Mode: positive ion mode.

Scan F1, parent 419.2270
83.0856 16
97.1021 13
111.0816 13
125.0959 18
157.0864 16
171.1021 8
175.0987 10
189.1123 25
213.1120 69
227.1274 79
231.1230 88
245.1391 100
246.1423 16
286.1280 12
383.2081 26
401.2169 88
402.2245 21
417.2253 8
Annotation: Ion formula probably C20H35O9+. RT = 3.9 min.
Peak assignments: m/z 83.0856 C6H11+; m/z 125.0959 C8H13O+; m/z 157.0864 C8H13O3+; m/z 171.1021 C9H15O3+; m/z 189.1123 C9H17O4+; m/z 213.1120 C11H17O4+; m/z 227.1274 C12H19O4+ (C8H16O5 lost); m/z 231.1230 C11H19O5+ (C9H16O4 lost); m/z 245.1391 C12H21O5+ (C8H14O4 lost); m/z 401.2169 C20H33O8+ (H2O lost); m/z 402.2245 C20H34O8+•

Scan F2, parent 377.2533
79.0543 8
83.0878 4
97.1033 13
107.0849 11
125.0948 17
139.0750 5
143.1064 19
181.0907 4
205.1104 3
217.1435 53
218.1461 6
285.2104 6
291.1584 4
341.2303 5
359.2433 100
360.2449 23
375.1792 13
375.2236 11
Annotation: Ion formula probably C19H37O7+. This scan alone may not settle the call. RT = 3.8 min.
Candidates for C19H36O7 [M+H]+, with the chance of each: CC(C)(CCCCOCCCCC(C)(C)C(=O)OCC(O)CO)C(=O)O (in silico): 0.09; CCCC(CCC)(OCC(CO)OC(CCC)(CCC)C(=O)O)C(=O)O: 0.04; CCCC(CCC)(OCC(O)COC(CCC)(CCC)C(=O)O)C(=O)O: 0.04; something else: 0.83
Peak assignments: m/z 79.0543 C6H7+; m/z 107.0849 C8H11+; m/z 139.0750 C8H11O2+; m/z 143.1064 C8H15O2+; m/z 217.1435 C11H21O4+ (C8H16O3 lost); m/z 341.2303 C19H33O5+ (2 H2O lost); m/z 359.2433 C19H35O6+ (H2O lost)

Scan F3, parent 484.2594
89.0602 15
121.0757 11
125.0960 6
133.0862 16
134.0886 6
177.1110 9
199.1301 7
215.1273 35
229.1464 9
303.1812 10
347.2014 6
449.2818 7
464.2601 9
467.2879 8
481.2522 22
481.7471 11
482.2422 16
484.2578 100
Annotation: Small ions: 133.0862 C6H13O3+, 125.0960 C8H13O+, 121.0757 C7H9N2+, 89.0602 C4H9O2+. Often a marker: 133.0862 (polyethylene glycol unit), 89.0602 (polyethylene glycol unit); isomers are possible. Formula: undetermined. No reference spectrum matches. RT = 3.8 min

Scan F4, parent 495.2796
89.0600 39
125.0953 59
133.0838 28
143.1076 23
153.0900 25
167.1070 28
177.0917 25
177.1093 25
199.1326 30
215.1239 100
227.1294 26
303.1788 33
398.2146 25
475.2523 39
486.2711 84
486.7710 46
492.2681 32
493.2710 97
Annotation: Ion formula probably C23H43O11+. This scan alone may not settle the call. Much of the strong signal is not assigned to this ion. RT = 3.9 min

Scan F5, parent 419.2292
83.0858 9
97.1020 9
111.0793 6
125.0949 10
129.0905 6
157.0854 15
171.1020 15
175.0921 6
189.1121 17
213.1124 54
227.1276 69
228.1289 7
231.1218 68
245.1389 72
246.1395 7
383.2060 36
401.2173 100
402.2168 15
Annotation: Ion formula probably C20H35O9+. RT = 3.9 min.
Peak assignments: m/z 83.0858 C6H11+; m/z 97.1020 C7H13+; m/z 129.0905 C7H13O2+; m/z 157.0854 C8H13O3+; m/z 171.1020 C9H15O3+; m/z 189.1121 C9H17O4+; m/z 213.1124 C11H17O4+; m/z 227.1276 C12H19O4+ (C8H16O5 lost); m/z 231.1218 C11H19O5+ (C9H16O4 lost); m/z 245.1389 C12H21O5+ (C8H14O4 lost); m/z 383.2060 C20H31O7+ (2 H2O lost); m/z 401.2173 C20H33O8+ (H2O lost)

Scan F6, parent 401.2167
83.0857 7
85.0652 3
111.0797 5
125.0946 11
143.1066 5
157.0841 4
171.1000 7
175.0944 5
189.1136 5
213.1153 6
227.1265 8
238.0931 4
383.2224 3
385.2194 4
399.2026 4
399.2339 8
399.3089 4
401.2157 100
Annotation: Ion formula probably C20H33O8+. This scan alone may not settle the call. RT = 3.9 min

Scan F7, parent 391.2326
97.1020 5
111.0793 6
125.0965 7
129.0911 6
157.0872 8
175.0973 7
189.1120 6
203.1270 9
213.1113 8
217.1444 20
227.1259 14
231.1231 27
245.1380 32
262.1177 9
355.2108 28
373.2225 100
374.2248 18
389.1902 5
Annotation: Ion formula probably C19H35O8+. RT = 3.8 min.
Peak assignments: m/z 97.1020 C7H13+; m/z 111.0793 C7H11O+; m/z 125.0965 C8H13O+; m/z 129.0911 C7H13O2+; m/z 175.0973 C8H15O4+; m/z 189.1120 C9H17O4+; m/z 203.1270 C10H19O4+ (C9H16O4 lost); m/z 213.1113 C11H17O4+ (C8H18O4 lost); m/z 231.1231 C11H19O5+ (C8H16O3 lost); m/z 245.1380 C12H21O5+ (C7H14O3 lost); m/z 355.2108 C19H31O6+ (2 H2O lost); m/z 373.2225 C19H33O7+ (H2O lost)

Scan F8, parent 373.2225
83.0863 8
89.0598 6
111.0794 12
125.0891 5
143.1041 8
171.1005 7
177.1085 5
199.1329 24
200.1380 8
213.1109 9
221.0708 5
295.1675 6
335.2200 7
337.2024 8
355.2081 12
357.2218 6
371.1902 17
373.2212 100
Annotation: Ion formula probably C19H33O7+. This scan alone may not settle the call. RT = 3.7 min

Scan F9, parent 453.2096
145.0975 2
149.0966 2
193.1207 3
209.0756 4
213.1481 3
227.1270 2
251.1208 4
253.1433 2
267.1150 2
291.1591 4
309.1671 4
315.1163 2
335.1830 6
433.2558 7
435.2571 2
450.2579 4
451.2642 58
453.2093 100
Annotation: Ion formula probably C21H34NaO9+. Another ion of the same compound would help confirm this. RT = 3.9 min

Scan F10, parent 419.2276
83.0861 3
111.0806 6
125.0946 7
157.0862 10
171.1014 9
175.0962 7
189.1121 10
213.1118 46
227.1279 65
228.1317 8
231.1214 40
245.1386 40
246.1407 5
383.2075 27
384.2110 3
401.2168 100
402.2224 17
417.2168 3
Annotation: Ion formula probably C20H35O9+. RT = 3.9 min.
Peak assignments: m/z 111.0806 C7H11O+; m/z 157.0862 C8H13O3+; m/z 171.1014 C9H15O3+; m/z 175.0962 C8H15O4+; m/z 189.1121 C9H17O4+; m/z 213.1118 C11H17O4+; m/z 227.1279 C12H19O4+ (C8H16O5 lost); m/z 231.1214 C11H19O5+ (C9H16O4 lost); m/z 245.1386 C12H21O5+ (C8H14O4 lost); m/z 383.2075 C20H31O7+ (2 H2O lost); m/z 401.2168 C20H33O8+ (H2O lost)

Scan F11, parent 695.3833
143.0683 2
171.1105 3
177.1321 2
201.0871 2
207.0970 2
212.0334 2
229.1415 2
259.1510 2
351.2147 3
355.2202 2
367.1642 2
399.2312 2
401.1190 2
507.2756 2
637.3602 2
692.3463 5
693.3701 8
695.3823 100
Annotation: Ion formula probably C31H60NaO15+. Another ion of the same compound would help confirm this. RT = 3.8 min

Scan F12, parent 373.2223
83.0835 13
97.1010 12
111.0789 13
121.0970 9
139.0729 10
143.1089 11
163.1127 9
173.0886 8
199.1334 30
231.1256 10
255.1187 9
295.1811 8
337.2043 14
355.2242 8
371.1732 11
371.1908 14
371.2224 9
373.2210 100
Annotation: Ion formula probably C19H33O7+. This scan alone may not settle the call. RT = 3.7 min

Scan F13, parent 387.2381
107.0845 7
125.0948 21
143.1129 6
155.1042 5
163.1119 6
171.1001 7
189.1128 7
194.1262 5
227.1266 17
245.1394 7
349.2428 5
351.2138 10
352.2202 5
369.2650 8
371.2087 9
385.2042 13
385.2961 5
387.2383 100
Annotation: Ion formula probably C20H35O7+. This scan alone may not settle the call. RT = 3.9 min

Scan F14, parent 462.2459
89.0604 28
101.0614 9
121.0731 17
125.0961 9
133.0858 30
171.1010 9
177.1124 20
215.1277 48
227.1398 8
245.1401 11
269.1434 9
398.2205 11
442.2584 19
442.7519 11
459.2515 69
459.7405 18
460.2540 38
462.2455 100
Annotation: Small ions: 133.0858 C6H13O3+, 125.0961 C8H13O+. Often a marker: 133.0858 (polyethylene glycol unit); isomers are possible. Formula: undetermined. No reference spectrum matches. RT = 3.8 min

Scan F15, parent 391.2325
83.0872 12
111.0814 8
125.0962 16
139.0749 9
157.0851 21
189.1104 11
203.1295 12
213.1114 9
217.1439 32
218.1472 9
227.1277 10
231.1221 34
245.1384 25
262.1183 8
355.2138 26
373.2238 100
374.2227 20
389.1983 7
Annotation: Ion formula probably C19H35O8+. This scan alone may not settle the call. RT = 3.7 min

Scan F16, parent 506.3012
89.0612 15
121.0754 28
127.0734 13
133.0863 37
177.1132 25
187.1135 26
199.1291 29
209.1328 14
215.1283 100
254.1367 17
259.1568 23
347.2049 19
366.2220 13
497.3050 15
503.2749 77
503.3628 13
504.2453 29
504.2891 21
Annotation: Small ions: 133.0863 C6H13O3+, 121.0754 C7H9N2+. Often a marker: 133.0863 (polyethylene glycol unit); isomers are possible. Formula: undetermined. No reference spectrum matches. RT = 3.9 min

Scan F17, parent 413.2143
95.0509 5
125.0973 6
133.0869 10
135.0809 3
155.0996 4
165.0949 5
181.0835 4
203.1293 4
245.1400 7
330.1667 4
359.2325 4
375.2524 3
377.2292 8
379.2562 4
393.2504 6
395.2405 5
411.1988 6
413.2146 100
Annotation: Ion formula C19H34NaO8+; adduct and structure open. Another ion of the same compound would help confirm this. RT = 3.7 min

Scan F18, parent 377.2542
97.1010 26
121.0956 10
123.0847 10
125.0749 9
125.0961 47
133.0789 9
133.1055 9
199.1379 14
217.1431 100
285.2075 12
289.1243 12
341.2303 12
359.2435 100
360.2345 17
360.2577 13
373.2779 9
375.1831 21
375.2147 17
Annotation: Ion formula probably C19H37O7+. RT = 3.8 min.
Peak assignments: m/z 97.1010 C7H13+; m/z 125.0961 C8H13O+; m/z 217.1431 C11H21O4+ (C8H16O3 lost); m/z 359.2435 C19H35O6+ (H2O lost)

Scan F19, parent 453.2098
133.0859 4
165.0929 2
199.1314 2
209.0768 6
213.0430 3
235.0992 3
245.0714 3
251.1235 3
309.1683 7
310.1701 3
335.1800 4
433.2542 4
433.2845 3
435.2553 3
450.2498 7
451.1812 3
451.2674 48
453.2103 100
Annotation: Ion formula probably C21H34NaO9+. Another ion of the same compound would help confirm this. RT = 3.9 min

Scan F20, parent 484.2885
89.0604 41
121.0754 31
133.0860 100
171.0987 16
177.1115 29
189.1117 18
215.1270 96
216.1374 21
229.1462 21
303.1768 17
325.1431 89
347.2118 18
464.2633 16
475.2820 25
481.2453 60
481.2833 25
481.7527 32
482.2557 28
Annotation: Ion formula probably C25H42NO8+. This scan alone may not settle the call. RT = 3.9 min

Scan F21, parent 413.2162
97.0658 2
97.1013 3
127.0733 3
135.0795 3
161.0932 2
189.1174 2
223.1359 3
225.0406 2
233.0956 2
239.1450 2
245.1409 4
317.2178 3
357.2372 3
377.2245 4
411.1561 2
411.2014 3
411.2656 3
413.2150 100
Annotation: Ion formula probably C21H33O8+. This scan alone may not settle the call. RT = 3.8 min

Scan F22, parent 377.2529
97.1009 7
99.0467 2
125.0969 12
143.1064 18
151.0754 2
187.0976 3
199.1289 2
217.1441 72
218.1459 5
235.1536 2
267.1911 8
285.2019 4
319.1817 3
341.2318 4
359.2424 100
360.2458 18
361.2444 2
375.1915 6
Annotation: Ion formula probably C19H37O7+. RT = 3.8 min.
Peak assignments: m/z 97.1009 C7H13+; m/z 125.0969 C8H13O+; m/z 143.1064 C8H15O2+; m/z 217.1441 C11H21O4+ (C8H16O3 lost); m/z 359.2424 C19H35O6+ (H2O lost)

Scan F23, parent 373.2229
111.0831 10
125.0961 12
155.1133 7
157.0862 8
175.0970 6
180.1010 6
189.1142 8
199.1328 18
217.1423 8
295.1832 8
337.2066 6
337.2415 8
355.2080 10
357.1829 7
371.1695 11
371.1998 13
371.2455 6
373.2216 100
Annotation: Ion formula probably C19H33O7+. This scan alone may not settle the call. RT = 3.8 min

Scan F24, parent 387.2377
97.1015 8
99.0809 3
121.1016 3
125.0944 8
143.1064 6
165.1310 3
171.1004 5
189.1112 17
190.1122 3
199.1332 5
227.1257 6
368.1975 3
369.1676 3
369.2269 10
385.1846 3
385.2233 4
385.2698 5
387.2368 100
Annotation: Ion formula probably C20H35O7+. RT = 4.0 min

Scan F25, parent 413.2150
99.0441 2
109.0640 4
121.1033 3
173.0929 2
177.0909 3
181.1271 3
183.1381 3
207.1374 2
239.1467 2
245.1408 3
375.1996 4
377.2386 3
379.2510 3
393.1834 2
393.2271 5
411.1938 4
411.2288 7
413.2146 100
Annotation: Ion formula probably C21H33O8+. This scan alone may not settle the call. RT = 3.8 min
